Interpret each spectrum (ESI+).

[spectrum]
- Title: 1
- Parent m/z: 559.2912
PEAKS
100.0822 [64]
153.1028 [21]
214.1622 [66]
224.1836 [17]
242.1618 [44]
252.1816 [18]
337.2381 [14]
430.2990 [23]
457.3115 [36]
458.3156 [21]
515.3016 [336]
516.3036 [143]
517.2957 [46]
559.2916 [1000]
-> Neutral losses: CO2 to 515.3016. Fragments with one fitting formula: 153.1028 C8H13N2O+. Formula: undetermined. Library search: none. Observed at 164 s.

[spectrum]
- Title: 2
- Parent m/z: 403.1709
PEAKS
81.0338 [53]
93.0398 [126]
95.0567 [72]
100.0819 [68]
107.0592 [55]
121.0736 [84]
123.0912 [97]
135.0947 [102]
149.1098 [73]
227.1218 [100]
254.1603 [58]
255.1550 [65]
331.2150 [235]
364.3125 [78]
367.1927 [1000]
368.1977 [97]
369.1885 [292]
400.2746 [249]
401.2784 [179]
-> Neutral losses: HCl to 367.1927. Fragments with one fitting formula: 123.0912 C7H11N2+, 81.0338 C5H5O+. Formula: undetermined. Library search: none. Observed at 266 s.

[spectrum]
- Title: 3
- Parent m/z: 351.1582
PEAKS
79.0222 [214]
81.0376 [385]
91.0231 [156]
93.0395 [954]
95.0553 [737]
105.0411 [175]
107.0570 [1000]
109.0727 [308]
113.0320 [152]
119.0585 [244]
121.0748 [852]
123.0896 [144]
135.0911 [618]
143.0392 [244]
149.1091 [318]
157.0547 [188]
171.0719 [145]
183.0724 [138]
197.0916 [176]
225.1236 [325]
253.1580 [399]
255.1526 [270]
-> Fragments with one fitting formula: 135.0911 C8H11N2+. Formula: undetermined. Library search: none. Observed at 267 s.

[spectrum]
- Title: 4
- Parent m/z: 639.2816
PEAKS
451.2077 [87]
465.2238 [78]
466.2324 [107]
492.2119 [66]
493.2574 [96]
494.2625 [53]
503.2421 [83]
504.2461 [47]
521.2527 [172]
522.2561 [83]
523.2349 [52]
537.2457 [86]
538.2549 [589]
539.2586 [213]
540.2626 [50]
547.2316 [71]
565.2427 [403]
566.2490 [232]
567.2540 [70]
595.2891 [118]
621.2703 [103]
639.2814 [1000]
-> Neutral losses: H2O to 621.2703, CO2 to 595.2891. Formula: undetermined. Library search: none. Observed at 274 s.

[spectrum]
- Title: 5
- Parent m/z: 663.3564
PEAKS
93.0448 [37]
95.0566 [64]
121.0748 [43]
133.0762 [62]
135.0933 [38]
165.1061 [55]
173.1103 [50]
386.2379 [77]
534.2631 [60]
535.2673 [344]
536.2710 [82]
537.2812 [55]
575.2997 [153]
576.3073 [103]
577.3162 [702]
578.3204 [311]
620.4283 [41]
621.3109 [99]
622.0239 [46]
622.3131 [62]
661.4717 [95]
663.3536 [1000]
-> Fragments with one fitting formula: 133.0762 C8H9N2+, 93.0448 C5H5N2+. Formula: undetermined. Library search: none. Observed at 385 s.

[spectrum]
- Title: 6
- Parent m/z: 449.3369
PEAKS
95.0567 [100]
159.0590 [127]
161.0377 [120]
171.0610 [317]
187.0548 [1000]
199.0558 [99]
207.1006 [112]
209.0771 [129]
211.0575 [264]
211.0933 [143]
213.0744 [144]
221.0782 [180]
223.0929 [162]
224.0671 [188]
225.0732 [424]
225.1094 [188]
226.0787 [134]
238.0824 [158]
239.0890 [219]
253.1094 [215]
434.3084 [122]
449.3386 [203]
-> Formula: undetermined. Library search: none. Observed at 396 s.

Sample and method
Sample origin: Moorena bouillonii
Instrument: impact HD
This injection: setting: Lakshadweep Islands; material: cyanobacterial biomass; shrimp association: shrimp; extract: dichloromethane-methanol (2:1); latitude and longitude as deposited: 10.57 N, 72.63 E
Title: Moorena bouillonii extracts
Tags: Cyanobacterium, Moorena bouillonii
MassIVE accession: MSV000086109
